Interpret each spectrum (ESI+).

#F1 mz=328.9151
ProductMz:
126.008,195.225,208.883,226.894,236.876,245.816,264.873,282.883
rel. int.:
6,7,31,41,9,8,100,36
Reads as inorganic or metal-containing ion. Observed at 0.2 min.

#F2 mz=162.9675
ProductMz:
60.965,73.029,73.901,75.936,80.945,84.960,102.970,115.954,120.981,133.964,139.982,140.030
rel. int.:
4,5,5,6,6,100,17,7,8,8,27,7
Reads as inorganic or metal-containing ion. Observed at 0.9 min.

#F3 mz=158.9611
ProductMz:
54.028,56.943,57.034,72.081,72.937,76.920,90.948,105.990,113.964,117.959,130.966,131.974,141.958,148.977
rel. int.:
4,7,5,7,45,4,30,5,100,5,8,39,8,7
Reads as inorganic or metal-containing ion. Observed at 1.1 min.

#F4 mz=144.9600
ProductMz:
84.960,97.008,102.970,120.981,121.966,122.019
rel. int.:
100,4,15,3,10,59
Reads as inorganic or metal-containing ion. Observed at 1.1 min.

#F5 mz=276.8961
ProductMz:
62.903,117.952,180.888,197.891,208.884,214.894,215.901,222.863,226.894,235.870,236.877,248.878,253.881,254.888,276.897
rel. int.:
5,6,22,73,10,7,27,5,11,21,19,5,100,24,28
Reads as inorganic or metal-containing ion. Observed at 0.1 min.

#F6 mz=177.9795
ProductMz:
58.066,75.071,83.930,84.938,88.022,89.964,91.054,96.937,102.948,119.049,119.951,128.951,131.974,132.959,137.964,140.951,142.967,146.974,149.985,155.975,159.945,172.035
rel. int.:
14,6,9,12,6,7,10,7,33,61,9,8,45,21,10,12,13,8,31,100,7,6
Reads as inorganic or metal-containing ion. Observed at 0.2 min.

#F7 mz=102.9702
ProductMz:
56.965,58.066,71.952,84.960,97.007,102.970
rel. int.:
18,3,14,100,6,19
Reads as inorganic or metal-containing ion. Observed at 1.1 min.

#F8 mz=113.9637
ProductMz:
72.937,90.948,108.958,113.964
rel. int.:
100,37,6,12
Likely iron adduct ion: FeC2H4NO+. Observed at 1.0 min.

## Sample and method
Mass spectrometer: Q Exactive
Run type: blank
Method: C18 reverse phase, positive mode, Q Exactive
Data set: CMI - SEED - Cecum Metabolomics
Keywords: rat, cecum, SEED, CMI
